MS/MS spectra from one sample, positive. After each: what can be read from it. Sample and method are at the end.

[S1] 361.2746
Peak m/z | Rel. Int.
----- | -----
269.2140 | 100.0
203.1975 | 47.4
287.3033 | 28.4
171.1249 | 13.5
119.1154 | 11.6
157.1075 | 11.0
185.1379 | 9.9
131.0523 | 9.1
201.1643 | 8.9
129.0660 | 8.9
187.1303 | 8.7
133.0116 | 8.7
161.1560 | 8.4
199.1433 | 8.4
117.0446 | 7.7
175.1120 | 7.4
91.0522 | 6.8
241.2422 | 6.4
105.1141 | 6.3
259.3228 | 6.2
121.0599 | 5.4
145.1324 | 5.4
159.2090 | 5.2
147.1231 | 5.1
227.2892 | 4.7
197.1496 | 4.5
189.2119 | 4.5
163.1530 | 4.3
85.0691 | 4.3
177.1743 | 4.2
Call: Ion formula probably C23H37O3+. Much of the strong signal is not assigned to this ion. Eluted at 23.4 min.

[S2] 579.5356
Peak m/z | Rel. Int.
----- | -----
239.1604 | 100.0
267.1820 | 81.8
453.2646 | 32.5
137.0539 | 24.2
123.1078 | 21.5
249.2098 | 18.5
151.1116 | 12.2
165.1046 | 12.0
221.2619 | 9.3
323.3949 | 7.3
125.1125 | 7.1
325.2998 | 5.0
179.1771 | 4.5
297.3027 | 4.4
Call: The ion is C37H71O4+. This scan alone may not settle the call. Much of the strong signal is not assigned to this ion. Eluted at 19.0 min.

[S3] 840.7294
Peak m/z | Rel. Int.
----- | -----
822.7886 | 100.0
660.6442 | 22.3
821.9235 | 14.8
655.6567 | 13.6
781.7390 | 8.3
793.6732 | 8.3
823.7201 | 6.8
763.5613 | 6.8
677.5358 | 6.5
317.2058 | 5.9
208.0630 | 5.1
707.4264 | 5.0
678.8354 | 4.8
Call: Ion formula probably C50H98NO8+. Much of the strong signal is not assigned to this ion. Eluted at 25.5 min.

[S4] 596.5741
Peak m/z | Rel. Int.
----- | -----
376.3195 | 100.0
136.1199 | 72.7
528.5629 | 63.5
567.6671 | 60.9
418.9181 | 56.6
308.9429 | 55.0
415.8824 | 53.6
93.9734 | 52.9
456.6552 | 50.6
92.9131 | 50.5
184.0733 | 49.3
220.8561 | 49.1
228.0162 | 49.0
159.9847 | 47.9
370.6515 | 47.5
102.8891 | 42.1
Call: Reads as inorganic or metal-containing ion. Confidence 0.65. Eluted at 21.3 min.

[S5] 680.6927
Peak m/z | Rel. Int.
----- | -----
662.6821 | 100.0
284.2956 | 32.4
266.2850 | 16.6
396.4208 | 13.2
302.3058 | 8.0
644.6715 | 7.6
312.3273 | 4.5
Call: Probably Cer 44:0;O2, C44H89NO3, as [M+H]+. Confidence 0.72. Eluted at 26.5 min.
Assigned peaks: m/z 266.2850 C18H36N+; m/z 284.2956 C18H38NO+; m/z 302.3058 C18H40NO2+; m/z 312.3273 C20H42NO+; m/z 396.4208 C26H54NO+; m/z 644.6715 C44H86NO+ loss of 2 H2O; m/z 662.6821 C44H88NO2+ loss of H2O

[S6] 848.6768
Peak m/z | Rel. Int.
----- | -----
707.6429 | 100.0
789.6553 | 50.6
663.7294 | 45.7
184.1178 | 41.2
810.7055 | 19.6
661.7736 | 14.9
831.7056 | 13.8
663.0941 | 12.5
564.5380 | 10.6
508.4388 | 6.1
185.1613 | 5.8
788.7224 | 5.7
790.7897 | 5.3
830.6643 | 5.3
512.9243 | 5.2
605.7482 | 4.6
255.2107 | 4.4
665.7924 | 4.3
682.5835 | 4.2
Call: Ion formula probably C54H90NO6+. Eluted at 22.5 min.

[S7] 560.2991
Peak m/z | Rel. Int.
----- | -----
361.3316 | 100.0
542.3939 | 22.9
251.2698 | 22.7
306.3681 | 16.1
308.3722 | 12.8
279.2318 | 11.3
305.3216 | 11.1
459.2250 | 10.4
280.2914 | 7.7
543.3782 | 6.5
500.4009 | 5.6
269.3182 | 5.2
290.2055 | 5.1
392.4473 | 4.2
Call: Formula candidates: C27H47NO9P+ (35% of fragment height). Eluted at 17.1 min.

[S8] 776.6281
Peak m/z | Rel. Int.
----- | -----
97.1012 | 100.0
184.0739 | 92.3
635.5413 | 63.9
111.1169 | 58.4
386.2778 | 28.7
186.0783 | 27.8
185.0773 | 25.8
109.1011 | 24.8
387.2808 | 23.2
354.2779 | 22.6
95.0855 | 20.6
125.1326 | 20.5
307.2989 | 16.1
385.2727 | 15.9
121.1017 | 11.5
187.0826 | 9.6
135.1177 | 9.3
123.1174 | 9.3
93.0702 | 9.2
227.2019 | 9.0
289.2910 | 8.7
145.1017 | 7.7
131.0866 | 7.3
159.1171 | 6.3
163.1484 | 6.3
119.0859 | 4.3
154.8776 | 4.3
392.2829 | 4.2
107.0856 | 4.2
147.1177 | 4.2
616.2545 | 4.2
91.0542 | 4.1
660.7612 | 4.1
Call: Small ions: 163.1484 C12H19+, 159.1171 C12H15+, 145.1017 C11H13+, 135.1177 C10H15+, 125.1326 C9H17+, 123.1174 C9H15+, 121.1017 C9H13+, 111.1169 C8H15+, 109.1011 C8H13+, 97.1012 C7H13+, 95.0855 C7H11+, 93.0702 C7H9+. Eluted at 20.5 min.

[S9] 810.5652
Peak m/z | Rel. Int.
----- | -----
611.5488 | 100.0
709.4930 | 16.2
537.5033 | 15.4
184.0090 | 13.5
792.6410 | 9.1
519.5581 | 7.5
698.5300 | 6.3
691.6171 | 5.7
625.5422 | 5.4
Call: Ion formula probably C45H81NO9P+. Eluted at 18.9 min.
Assigned peaks: m/z 537.5033 C38H65O+; m/z 625.5422 C38H73O6+; m/z 698.5300 C43H73NO4P+

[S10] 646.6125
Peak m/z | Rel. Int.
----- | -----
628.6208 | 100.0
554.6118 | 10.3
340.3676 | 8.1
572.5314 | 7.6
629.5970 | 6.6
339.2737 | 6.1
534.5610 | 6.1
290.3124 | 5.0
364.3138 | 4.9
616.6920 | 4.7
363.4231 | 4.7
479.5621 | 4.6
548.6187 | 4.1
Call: Ion formula probably C42H80NO3+. This scan alone may not settle the call. Much of the strong signal is not assigned to this ion. Eluted at 23.1 min.

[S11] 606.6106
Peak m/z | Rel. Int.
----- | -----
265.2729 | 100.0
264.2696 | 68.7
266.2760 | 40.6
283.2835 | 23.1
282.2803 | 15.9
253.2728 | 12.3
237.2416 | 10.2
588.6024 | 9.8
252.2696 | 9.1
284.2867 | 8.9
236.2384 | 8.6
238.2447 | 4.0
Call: Ion formula probably C40H78NO2+. The selected precursor is its M+2 isotope peak. Eluted at 24.8 min.

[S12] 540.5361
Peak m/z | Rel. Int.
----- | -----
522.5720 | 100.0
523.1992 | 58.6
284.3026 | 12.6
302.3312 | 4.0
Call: Ion formula probably C34H70NO3+. Much of the strong signal is not assigned to this ion. Eluted at 21.8 min.

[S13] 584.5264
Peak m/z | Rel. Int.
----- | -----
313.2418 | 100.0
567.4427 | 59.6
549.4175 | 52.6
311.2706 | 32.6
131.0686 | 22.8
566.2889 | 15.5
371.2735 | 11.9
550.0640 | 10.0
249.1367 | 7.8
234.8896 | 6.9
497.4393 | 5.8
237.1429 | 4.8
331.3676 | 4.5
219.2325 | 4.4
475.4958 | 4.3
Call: Ion formula probably C35H70NO5+. Much of the strong signal is not assigned to this ion. Eluted at 22.6 min.

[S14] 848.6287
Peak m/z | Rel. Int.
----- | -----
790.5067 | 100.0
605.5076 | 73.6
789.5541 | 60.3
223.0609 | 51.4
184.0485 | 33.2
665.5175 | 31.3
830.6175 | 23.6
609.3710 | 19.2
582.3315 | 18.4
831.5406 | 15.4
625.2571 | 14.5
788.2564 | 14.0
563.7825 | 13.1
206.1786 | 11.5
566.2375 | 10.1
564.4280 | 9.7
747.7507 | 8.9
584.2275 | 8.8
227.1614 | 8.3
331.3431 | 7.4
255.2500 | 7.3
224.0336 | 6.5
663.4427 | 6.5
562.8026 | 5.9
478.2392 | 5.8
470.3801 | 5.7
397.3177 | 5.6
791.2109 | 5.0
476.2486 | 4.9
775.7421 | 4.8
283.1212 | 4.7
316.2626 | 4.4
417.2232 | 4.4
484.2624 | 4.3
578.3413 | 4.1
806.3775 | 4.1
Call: Losses from the precursor: H2O to 830.6175, C3H9N to 789.5541. Eluted at 19.7 min.

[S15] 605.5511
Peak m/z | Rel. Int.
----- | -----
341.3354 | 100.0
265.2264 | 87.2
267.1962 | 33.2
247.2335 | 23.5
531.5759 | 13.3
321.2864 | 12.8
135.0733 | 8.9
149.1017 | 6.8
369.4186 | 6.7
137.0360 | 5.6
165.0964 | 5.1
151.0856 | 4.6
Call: Ion formula probably C39H73O4+. This scan alone may not settle the call. Much of the strong signal is not assigned to this ion. Eluted at 19.7 min.

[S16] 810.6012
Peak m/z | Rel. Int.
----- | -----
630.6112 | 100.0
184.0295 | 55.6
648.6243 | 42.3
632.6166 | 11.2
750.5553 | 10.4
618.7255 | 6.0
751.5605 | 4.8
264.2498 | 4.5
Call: Ion formula probably C46H85NO8P+. Confidence 0.73. Eluted at 21.4 min.
Assigned peaks: m/z 184.0295 C8H9O3P+•; m/z 750.5553 C44H79O7P+•

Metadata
Organism: Homo sapiens
MS platform: LTQ Orbitrap Velos
Strain: HEK293T-ACE2
Material: cells
Treatment: SARS-CoV-2 infection (USA-WA1/2020)
Study: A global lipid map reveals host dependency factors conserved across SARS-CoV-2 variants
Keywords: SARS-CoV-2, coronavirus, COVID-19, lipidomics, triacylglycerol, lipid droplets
